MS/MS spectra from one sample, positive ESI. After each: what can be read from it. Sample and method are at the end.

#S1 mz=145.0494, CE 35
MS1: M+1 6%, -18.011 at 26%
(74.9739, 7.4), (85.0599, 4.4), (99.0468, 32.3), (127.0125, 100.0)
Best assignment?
Tentative composition C6H9O4+. A better scan would help confirm this. Some main peaks are unassigned, so the spectrum may be mixed. RT 670 s.

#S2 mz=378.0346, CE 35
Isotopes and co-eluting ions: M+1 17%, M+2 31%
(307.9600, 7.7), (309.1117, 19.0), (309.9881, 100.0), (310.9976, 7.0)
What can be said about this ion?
Likely inorganic or metal-containing ion. A better scan would help confirm this. RT 671 s.

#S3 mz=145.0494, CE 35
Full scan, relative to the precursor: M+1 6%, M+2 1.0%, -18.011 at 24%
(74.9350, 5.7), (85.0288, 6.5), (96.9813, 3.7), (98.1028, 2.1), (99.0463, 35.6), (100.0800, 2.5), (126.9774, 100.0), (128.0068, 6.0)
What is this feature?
Tentative composition C6H9O4+. Some main peaks are unassigned, so the spectrum may be mixed. RT 671 s.

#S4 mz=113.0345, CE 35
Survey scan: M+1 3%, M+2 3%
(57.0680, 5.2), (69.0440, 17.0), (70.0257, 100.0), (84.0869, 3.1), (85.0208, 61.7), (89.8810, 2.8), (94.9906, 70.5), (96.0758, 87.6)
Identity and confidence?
Tentative composition C4H5N2O2+. A better scan would help confirm this. Some main peaks are unassigned, so the spectrum may be mixed. RT 672 s.

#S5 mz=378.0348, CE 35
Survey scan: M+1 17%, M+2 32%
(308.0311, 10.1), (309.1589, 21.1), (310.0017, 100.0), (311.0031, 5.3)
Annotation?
Likely inorganic or metal-containing ion. A better scan would help confirm this. RT 673 s.

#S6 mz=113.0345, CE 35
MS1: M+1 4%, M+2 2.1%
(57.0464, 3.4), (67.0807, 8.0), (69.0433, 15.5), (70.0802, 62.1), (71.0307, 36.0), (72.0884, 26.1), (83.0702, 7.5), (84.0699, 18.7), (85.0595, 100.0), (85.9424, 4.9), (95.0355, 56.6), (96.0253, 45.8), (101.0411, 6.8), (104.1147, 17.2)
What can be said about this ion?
Tentative composition C4H5N2O2+. A better scan would help confirm this. Some main peaks are unassigned, so the spectrum may be mixed. RT 673 s.

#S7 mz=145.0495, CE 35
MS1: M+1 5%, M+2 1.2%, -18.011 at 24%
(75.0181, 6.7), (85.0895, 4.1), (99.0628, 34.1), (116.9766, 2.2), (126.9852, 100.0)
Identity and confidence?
Tentative composition C6H9O4+. Some main peaks are unassigned, so the spectrum may be mixed. RT 674 s.

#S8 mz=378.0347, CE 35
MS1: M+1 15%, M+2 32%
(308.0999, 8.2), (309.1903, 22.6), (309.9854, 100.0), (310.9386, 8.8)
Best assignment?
Likely inorganic or metal-containing ion. A better scan would help confirm this. RT 675 s.

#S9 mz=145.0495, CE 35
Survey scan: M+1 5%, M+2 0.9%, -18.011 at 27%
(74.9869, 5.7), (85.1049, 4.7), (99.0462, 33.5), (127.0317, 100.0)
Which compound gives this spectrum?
Tentative composition C6H9O4+. Some main peaks are unassigned, so the spectrum may be mixed. RT 676 s.

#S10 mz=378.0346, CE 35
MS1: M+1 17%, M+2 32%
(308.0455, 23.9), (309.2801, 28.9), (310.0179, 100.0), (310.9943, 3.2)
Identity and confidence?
Likely inorganic or metal-containing ion. A better scan would help confirm this. RT 677 s.

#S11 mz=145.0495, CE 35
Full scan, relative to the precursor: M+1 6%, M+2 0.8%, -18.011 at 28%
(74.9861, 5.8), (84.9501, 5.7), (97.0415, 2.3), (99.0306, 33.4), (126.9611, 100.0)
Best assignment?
Tentative composition C6H9O4+. A better scan would help confirm this. Some main peaks are unassigned, so the spectrum may be mixed. RT 678 s.

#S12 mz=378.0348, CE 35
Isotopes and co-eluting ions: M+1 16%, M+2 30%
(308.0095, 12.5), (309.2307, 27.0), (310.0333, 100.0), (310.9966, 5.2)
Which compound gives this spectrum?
Likely inorganic or metal-containing ion. A better scan would help confirm this. RT 679 s.

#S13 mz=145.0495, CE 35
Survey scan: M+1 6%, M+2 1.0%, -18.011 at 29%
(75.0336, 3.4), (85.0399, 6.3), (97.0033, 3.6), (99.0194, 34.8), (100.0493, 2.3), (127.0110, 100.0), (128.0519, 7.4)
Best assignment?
Tentative composition C6H9O4+. A better scan would help confirm this. Some main peaks are unassigned, so the spectrum may be mixed. RT 680 s.

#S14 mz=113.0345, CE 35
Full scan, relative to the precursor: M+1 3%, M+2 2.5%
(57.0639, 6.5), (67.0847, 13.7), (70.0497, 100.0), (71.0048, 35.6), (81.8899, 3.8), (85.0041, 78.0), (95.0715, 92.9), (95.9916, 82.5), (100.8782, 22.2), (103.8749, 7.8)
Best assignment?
Tentative composition C4H5N2O2+. A better scan would help confirm this. Some main peaks are unassigned, so the spectrum may be mixed. RT 680 s.

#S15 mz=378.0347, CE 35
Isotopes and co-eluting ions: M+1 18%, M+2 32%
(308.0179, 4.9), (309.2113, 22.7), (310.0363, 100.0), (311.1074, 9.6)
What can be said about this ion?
Likely inorganic or metal-containing ion. A better scan would help confirm this. RT 681 s.

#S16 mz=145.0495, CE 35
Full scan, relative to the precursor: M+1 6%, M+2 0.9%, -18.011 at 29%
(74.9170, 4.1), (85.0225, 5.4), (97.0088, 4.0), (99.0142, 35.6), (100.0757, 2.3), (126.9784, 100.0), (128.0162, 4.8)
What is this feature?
Tentative composition C6H9O4+. Some main peaks are unassigned, so the spectrum may be mixed. RT 682 s.

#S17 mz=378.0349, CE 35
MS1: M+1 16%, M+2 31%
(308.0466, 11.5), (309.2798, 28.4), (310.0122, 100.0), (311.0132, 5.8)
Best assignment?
Likely inorganic or metal-containing ion. A better scan would help confirm this. RT 683 s.

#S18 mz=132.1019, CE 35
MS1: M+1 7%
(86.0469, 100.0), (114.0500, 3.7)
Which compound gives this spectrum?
Tentative composition C6H14NO2+. Some main peaks are unassigned, so the spectrum may be mixed. RT 683 s.

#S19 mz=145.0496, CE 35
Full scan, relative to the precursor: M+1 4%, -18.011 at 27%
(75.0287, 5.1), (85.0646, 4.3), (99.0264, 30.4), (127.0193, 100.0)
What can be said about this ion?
Tentative composition C6H9O4+. A better scan would help confirm this. Some main peaks are unassigned, so the spectrum may be mixed. RT 684 s.

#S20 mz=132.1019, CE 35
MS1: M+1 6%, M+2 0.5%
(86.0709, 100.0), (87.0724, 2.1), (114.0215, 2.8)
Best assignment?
Tentative composition C6H14NO2+. Some main peaks are unassigned, so the spectrum may be mixed. RT 684 s.

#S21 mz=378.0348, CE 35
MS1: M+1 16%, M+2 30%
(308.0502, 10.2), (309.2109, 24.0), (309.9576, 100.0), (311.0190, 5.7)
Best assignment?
Likely inorganic or metal-containing ion. RT 685 s.

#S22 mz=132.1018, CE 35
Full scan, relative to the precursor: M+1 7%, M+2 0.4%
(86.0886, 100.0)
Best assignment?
Tentative composition C6H14NO2+. Some main peaks are unassigned, so the spectrum may be mixed. RT 686 s.

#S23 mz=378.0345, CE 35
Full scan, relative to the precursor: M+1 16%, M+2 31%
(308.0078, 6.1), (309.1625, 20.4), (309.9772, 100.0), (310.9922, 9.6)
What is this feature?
Likely inorganic or metal-containing ion. RT 687 s.

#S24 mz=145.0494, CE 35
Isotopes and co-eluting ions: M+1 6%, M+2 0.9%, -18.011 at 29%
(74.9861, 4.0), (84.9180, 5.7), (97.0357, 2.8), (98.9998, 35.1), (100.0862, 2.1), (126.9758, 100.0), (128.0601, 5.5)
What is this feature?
Tentative composition C6H9O4+. Some main peaks are unassigned, so the spectrum may be mixed. RT 687 s.

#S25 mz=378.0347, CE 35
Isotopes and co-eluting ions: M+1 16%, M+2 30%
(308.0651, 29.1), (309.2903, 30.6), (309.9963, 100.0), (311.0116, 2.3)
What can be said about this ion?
Likely inorganic or metal-containing ion. A better scan would help confirm this. RT 689 s.

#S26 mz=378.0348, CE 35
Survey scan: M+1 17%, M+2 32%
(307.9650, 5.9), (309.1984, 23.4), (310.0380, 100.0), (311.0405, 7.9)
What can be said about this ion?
Likely inorganic or metal-containing ion. A better scan would help confirm this. RT 691 s.

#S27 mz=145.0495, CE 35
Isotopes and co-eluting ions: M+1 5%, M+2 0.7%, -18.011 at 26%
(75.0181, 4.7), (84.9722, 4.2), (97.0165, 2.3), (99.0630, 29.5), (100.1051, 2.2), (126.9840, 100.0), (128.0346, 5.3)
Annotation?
Tentative composition C6H9O4+. Some main peaks are unassigned, so the spectrum may be mixed. RT 691 s.

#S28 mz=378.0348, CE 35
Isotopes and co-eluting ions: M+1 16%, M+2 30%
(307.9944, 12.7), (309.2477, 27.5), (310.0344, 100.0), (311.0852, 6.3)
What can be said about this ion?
Likely inorganic or metal-containing ion. A better scan would help confirm this. RT 692 s.

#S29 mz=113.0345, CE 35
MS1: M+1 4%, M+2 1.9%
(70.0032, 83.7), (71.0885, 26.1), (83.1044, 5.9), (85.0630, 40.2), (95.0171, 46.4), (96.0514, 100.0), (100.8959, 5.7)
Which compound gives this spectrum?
Tentative composition C4H5N2O2+. A better scan would help confirm this. Some main peaks are unassigned, so the spectrum may be mixed. RT 693 s.

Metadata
Listed for the study as a whole: Jatropha curcas, blank sample
Instrument: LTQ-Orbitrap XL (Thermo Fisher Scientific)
Sample metadata: dev stage: stage 2; tissue: fruit; isolate: KDRI2022_SE15_JC0002; organism: Jatropha curcas
Study: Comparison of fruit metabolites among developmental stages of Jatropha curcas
